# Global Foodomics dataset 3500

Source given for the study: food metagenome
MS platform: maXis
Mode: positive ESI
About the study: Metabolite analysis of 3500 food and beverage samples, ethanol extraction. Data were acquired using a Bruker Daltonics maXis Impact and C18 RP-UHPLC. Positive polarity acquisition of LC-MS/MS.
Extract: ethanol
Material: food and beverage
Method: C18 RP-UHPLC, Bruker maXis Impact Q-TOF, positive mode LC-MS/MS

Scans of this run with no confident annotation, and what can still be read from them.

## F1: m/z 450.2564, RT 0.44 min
strong (>30%): 288.2034 [C12H26N5O3+] 450.2559 [C18H36N5O8+ precursor]
medium (5-30%): 112.0855 140.0795 175.1187 [C6H15N4O2+] 181.1343 [C10H17N2O+] 214.1060 227.1396 [C11H19N2O3+] 229.1535 232.1166 271.1760 [C12H23N4O3+] 289.2052 319.1604 [C12H23N4O6+] 330.2105 337.1746 [C17H25N2O5+] 338.1787 355.1867 [C17H27N2O6+] 356.1906 397.2086 [C18H29N4O6+] 414.2339 [C18H32N5O6+] 415.2249 432.2429 [C18H34N5O7+]
Assignment: Best ion formula, uncertain: C18H36N5O8+.

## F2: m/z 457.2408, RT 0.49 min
strong (>30%): 147.0767 [C5H11N2O3+] 244.1290 [C10H18N3O4+]
medium (5-30%): 70.0652 [C4H8N+] 130.0499 [C5H8NO3+] 141.1002 169.0975 [C8H13N2O2+] 186.1241 [C8H16N3O2+] 227.1009 245.1306
weak (<5%): 127.0856 148.0766 [C9H10NO+] 187.1265 214.1188 244.1651
Assignment: Best ion formula, uncertain: C19H33N6O7+. The call may need more than this one scan.

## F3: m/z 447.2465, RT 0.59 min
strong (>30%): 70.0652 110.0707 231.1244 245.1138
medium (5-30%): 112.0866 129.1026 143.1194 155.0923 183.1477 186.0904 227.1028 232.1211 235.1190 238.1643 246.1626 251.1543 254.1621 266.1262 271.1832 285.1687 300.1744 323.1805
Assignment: Small ions: 155.0923 C6H11N4O+, 129.1026 C6H13N2O+, 112.0866 C5H10N3+, 110.0707 C5H8N3+, 70.0652 C4H8N+. Possible markers: 110.0707 (histidine immonium), 70.0652 (proline immonium).

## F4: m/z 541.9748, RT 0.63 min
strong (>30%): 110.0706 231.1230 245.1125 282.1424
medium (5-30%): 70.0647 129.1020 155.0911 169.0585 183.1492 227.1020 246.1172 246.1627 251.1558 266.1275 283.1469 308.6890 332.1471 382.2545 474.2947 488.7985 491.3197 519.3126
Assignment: Small ions: 110.0706 C5H8N3+, 70.0647 C4H8N+. Possible markers: 110.0706 (histidine immonium).

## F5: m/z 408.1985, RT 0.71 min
strong (>30%): 110.0712 [C5H8N3+] 231.1240 [C11H19O5+] 246.1648 251.1563
medium (5-30%): 70.0655 [C4H8N+] 86.0971 [C5H12N+] 112.0856 129.1014 [C6H13N2O+] 144.0652 [C6H10NO3+] 155.0914 157.1091 166.0853 [C9H12NO2+] 183.1487 [C10H19N2O+] 232.1275 237.1362 [C13H19NO3+•] 238.1648 [C10H24NO5+] 254.1618 [C13H22N2O3+•] 266.1252 [C13H18N2O4+•] 271.1855 335.2190 365.2286 382.2577
Assignment: Best ion formula, uncertain: C16H30N3O9+. A better scan would help confirm this.

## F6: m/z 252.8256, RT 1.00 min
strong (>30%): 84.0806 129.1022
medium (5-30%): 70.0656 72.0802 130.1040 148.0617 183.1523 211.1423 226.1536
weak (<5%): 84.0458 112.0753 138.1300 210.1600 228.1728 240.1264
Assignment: No annotation.

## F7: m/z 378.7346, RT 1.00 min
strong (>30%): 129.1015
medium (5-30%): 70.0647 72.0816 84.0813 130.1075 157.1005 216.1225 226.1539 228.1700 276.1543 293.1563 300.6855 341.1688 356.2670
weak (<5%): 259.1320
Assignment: Small ions: 157.1005 C12H13+, 84.0813 C5H10N+, 72.0816 C4H10N+, 70.0647 C4H8N+.

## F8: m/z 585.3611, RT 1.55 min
strong (>30%): 215.1384 [C10H19N2O3+] 243.1361 [C12H15N6+] 244.1660 [C11H22N3O3+] 585.3574 [C27H49N6O8+ precursor]
medium (5-30%): 129.1033 147.1114 225.1245 [C11H17N2O3+] 226.1554 [C11H20N3O2+] 245.1709 342.2015 [C16H28N3O5+] 343.2373 [C21H31N2O2+] 567.3512 [C27H47N6O7+]
weak (<5%): 209.1222 216.1407
Assignment: Tentatively CCC(C)C(NC(=O)C(N)CCC(=O)O)C(=O)NC(C(=O)N1CCCC1C(=O)NC(CCCCN)C(=O)O)C(C)C or a related isomer (C27H48N6O8, [M+H]+). Class: Polypeptides.
Chance of each structure for C27H48N6O8 [M+H]+: CCC(C)C(NC(=O)C(N)CCC(=O)O)C(=O)NC(C(=O)N1CCCC1C(=O)NC(CCCCN)C(=O)O)C(C)C 21%; something else 79%

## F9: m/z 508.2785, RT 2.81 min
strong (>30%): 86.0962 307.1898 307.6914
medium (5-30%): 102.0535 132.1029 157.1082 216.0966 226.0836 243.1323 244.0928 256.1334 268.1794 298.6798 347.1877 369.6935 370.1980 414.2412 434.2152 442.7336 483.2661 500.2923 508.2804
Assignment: Small ions: 157.1082 C6H13N4O+, 86.0962 C5H12N+. Possible markers: 86.0962 (leucine or isoleucine immonium).

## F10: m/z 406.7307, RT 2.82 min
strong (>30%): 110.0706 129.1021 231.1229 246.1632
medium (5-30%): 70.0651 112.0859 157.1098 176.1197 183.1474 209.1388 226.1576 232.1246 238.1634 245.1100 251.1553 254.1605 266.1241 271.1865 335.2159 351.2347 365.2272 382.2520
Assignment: Small ions: 110.0706 C5H8N3+, 70.0651 C4H8N+. Possible markers: 110.0706 (histidine immonium), 70.0651 (proline immonium).

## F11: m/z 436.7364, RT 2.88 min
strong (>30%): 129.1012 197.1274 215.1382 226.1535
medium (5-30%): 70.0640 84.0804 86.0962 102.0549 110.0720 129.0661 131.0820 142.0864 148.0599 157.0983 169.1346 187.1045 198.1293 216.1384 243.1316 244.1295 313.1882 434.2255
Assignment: Small ions: 142.0864 C7H12NO2+, 102.0549 C4H8NO2+, 86.0962 C5H12N+, 84.0804 C5H10N+.

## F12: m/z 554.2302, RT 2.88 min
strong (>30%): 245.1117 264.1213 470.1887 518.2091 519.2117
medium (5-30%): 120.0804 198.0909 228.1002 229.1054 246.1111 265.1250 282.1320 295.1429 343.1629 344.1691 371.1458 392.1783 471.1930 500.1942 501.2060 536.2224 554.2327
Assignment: Mass differences fit 2 H2O to 518.2091, C6H10O5 to 392.1783. Small ions: 120.0804 C8H10N+. Formula candidates: C29H33FN3O7+ (96% of fragment height).

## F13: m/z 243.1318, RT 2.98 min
strong (>30%): 84.0440 [C4H6NO+] 86.0958 [C5H12N+] 132.1008
medium (5-30%): 85.0481 197.1278 [C10H17N2O2+]
weak (<5%): 87.0969 152.1071
Assignment: Likely formula C11H18N2O4 ([M+H]+, ion C11H19N2O4+). Class: Carboxylic acids and derivatives.
Chance of each structure for C11H18N2O4 [M+H]+: Pyroglutamylleucine, CC(C)CC(NC(=O)C1CCC(=O)N1)C(=O)O 26%; something else 74%

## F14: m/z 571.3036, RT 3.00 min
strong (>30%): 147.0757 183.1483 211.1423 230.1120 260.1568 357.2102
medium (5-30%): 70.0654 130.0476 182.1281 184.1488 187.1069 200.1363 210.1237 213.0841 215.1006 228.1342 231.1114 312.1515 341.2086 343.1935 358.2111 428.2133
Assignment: Small ions: 147.0757 C5H11N2O3+, 70.0654 C4H8N+.

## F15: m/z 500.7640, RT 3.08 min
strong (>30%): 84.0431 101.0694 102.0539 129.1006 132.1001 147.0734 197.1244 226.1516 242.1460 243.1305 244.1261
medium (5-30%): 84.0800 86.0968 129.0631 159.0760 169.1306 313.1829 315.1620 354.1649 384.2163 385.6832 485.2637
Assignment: Small ions: 159.0760 C6H11N2O3+, 86.0968 C5H12N+, 84.0800 C5H10N+. Possible markers: 86.0968 (leucine or isoleucine immonium), 84.0800 (lysine or pipecolate immonium).

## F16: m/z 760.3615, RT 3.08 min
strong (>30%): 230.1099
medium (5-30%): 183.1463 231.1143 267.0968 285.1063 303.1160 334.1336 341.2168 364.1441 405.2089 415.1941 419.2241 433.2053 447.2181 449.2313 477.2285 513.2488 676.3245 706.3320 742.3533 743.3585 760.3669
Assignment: Mass differences fit H2O to 742.3533, 3 H2O to 706.3320.

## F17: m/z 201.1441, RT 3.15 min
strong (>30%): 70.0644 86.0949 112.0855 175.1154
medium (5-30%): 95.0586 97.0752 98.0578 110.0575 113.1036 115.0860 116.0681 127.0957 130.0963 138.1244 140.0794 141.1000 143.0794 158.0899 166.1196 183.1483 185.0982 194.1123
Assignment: Unassigned.

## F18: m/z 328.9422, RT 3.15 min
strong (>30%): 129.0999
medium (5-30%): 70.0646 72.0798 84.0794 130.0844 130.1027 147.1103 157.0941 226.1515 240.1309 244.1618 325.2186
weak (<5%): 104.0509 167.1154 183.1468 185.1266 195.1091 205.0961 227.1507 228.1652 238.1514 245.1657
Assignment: Small ions: 72.0798 C4H10N+, 70.0646 C4H8N+.

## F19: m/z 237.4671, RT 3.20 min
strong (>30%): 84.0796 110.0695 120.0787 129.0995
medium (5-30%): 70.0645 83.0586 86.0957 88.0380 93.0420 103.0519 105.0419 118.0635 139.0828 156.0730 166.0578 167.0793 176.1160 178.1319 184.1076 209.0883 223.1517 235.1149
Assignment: No confident match or formula.

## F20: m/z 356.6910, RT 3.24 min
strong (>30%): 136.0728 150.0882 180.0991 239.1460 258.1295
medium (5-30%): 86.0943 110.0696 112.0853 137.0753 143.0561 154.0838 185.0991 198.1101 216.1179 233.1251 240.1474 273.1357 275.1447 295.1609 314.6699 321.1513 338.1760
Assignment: Not annotated.

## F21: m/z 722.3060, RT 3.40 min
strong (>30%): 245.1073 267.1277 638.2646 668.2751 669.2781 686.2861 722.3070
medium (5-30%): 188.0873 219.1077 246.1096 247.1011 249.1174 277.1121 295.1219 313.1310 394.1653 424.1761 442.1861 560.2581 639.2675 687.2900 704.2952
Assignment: Mass differences fit H2O to 704.2952, 2 H2O to 686.2861, 3 H2O to 668.2751.

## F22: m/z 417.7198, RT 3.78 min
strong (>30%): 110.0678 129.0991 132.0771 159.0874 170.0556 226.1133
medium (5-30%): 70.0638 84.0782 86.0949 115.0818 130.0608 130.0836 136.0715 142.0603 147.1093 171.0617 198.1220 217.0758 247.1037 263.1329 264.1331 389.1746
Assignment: Small ions: 170.0556 C6H8N3O3+, 142.0603 C5H8N3O2+.
